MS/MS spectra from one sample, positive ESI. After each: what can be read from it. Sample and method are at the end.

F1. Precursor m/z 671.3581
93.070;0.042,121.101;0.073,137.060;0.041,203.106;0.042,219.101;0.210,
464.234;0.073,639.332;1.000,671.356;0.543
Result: Losses from the precursor: CH4O to 639.332. Fragments with one fitting formula: 121.101 C9H13+. RT = 4.9 min

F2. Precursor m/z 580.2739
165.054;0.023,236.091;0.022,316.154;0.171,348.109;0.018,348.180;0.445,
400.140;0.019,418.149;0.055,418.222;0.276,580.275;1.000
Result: Candidate ion formulas, none certain: C29H42NO11+ (score 0.45, explains 94%). Losses from the precursor: C6H10O5 to 418.222. RT = 4.5 min

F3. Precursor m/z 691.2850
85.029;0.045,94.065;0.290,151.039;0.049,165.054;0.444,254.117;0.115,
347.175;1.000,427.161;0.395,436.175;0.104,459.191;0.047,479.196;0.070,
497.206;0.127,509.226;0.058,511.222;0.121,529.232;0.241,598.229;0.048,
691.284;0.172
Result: Losses from the precursor: C6H10O5 to 529.232, C6H12O6 to 511.222. Fragments with one fitting formula: 94.065 C6H8N+. RT = 4.7 min

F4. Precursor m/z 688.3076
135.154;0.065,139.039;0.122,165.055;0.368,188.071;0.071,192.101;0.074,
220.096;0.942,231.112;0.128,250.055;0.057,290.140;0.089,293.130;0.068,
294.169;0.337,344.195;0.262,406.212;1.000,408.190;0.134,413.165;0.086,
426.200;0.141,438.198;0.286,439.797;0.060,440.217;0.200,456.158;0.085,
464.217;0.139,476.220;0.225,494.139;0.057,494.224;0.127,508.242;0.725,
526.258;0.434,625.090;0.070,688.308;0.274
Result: Losses from the precursor: C6H10O5 to 526.258, C6H12O6 to 508.242. RT = 5.3 min

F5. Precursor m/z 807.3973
144.081;0.069 <C10H10N+>,222.112;0.055 <C12H16NO3+>,239.154;0.043 <C16H19N2+>,267.148;0.255 <C17H19N2O+>,272.127;1.000 <C16H18NO3+>,
421.209;0.062 <C20H29N4O6+>,449.205;0.056,481.233;0.871 <C27H33N2O6+>,520.260;0.059 <C33H34N3O3+>,538.270;0.051 <C33H36N3O4+>,
541.254;0.369 <C29H37N2O8+>,729.364;0.056 <C44H49N4O6+ (loss of C2H6O3)>,747.376;0.056 <C44H51N4O7+ (loss of C2H4O2)>,807.395;0.760 <precursor>
Result: Best ion formula, uncertain: C46H55N4O9+. Confidence 0.58. RT = 5.4 min

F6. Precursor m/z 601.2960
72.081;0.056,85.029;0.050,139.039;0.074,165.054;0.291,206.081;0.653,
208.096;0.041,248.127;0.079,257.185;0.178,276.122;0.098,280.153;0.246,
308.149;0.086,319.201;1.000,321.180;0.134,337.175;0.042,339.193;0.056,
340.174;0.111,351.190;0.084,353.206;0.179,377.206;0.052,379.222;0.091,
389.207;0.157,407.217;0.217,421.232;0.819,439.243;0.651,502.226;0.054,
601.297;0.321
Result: Candidate ion formulas, none certain: C28H45N2O12+ (score 0.21, explains 100%). Losses from the precursor: C6H10O5 to 439.243, C6H12O6 to 421.232. Fragments with one fitting formula: 85.029 C4H5O2+, 72.081 C4H10N+. RT = 5.2 min

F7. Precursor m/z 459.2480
144.081;0.018 <C10H10N+>,158.096;0.014 <C11H12N+>,160.076;0.015 <C10H10NO+>,166.086;0.032 <C9H12NO2+>,167.070;0.014 <C9H11O3+>,
180.101;0.023 <C10H14NO2+>,196.096;0.014 <C10H14NO3+>,265.132;0.018,307.143;0.011,325.154;0.011 <C19H21N2O3+>,
339.171;0.025 <C20H23N2O3+>,349.155;0.014,357.180;0.269 <C20H25N2O4+>,367.164;0.082,385.175;0.145 <C21H25N2O5+ (loss of C4H10O)>,
412.212;0.011 <C24H30NO5+ (loss of CH5NO)>,423.227;0.013 <C25H31N2O4+ (loss of 2 H2O)>,441.238;0.018 <C25H33N2O5+ (loss of H2O)>,459.248;1.000 <precursor>
Result: Best ion formula, uncertain: C25H35N2O6+. Confidence 0.51. RT = 5.2 min

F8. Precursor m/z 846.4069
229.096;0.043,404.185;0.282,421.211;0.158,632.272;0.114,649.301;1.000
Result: Best ion formula, uncertain: C40H64NO18+. A better scan would help confirm this. RT = 5.4 min

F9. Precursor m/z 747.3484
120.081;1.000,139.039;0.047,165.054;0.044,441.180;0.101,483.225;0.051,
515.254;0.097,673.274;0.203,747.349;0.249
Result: Candidate ion formulas, none certain: C41H51N2O11+ (score 0.09, explains 100%). Fragments with one fitting formula: 120.081 C8H10N+. RT = 5.4 min

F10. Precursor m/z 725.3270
107.049;0.146 <C7H7O+>,165.054;0.143 <C9H9O3+>,177.054;0.054 <C10H9O3+>,209.080;0.060,227.091;0.051 <C11H15O5+>,
308.165;0.067 <C20H22NO2+>,320.164;1.000 <C21H22NO2+>,337.190;0.130 <C18H27NO5+•>,373.212;0.056 <C21H29N2O4+>,725.323;0.112 <precursor>
Result: Best ion formula, uncertain: C38H49N2O12+. Another ion of the same compound would help confirm this. Confidence 0.68. RT = 4.8 min

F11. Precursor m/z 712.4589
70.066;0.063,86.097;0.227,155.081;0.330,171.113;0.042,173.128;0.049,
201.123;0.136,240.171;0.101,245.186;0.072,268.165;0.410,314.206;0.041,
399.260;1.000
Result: Fragments with one fitting formula: 86.097 C5H12N+, 70.066 C4H8N+. RT = 5.1 min

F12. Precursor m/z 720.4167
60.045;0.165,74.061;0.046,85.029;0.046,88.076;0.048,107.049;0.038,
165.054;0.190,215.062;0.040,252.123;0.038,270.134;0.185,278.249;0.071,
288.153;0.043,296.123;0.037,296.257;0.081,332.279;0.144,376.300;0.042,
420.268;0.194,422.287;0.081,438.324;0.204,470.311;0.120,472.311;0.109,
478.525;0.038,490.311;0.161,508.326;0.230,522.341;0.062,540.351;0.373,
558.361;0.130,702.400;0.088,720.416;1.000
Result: Fragments with one fitting formula: 88.076 C4H10NO+, 85.029 C4H5O2+, 74.061 C3H8NO+, 60.045 C2H6NO+. RT = 4.9 min

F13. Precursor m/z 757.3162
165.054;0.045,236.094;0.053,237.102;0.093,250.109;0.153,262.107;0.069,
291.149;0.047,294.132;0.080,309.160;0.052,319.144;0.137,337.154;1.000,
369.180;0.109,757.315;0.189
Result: Candidate ion formulas, none certain: C38H49N2O14+ (score 0.13, explains 100%). RT = 4.8 min

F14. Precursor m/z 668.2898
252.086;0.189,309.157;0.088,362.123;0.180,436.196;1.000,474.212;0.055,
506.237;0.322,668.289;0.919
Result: Candidate ion formulas, none certain: C32H46NO14+ (score 0.38, explains 77%). Losses from the precursor: C6H10O5 to 506.237. RT = 5.0 min

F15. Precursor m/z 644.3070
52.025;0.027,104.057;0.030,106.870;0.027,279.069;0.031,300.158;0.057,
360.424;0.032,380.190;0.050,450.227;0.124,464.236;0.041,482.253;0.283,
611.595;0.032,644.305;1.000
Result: Candidate ion formulas, none certain: C34H46NO11+ (score 0.31, explains 67%). Losses from the precursor: C6H10O5 to 482.253. RT = 5.3 min

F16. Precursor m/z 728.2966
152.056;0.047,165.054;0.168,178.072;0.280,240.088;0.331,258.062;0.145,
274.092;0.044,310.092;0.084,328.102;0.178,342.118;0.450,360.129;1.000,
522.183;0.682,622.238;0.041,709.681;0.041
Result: Candidate ion formulas, none certain: C30H50NO19+ (score 0.88, explains 87%). If right, neutral C30H46O19, [M+NH4]+. If C30H50NO19+: fragment formulas: 622.238 C26H40NO16+, 522.183 C21H32NO14+, 360.129 C15H22NO9+, 342.118 C15H20NO8+, 328.102 C14H18NO8+, 310.092 C14H16NO7+, 274.092 C11H16NO7+, 258.062 C10H12NO7+, 240.088 C11H14NO5+, 178.072 C6H12NO5+, 165.054 C9H9O3+, 152.056 C4H10NO5+. RT = 5.1 min

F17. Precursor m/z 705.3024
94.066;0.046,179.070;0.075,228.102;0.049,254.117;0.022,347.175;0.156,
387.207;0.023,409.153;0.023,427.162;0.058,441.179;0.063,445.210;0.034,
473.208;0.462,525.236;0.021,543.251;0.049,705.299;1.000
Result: Candidate ion formulas, none certain: C39H49N2O6S2+ (score 0.38, explains 100%). Losses from the precursor: C6H10O5 to 543.251. Fragments with one fitting formula: 94.066 C6H8N+. RT = 4.9 min

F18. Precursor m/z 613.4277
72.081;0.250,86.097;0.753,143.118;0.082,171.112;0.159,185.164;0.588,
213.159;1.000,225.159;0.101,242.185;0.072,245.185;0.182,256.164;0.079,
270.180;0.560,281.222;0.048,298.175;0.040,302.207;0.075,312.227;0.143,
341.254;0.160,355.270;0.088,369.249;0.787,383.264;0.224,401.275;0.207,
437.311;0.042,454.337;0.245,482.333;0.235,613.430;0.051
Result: Fragments with one fitting formula: 86.097 C5H12N+, 72.081 C4H10N+. RT = 5.0 min

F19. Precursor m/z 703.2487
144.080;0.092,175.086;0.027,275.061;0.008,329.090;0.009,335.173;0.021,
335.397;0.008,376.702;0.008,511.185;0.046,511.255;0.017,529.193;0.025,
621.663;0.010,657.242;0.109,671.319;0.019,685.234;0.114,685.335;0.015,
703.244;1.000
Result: Losses from the precursor: CH2O2 to 657.242. Fragments with one fitting formula: 144.080 C10H10N+. RT = 5.0 min

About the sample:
Organism or sample type: Catharanthus roseus
Acquired on: Orbitrap Fusion
Sample: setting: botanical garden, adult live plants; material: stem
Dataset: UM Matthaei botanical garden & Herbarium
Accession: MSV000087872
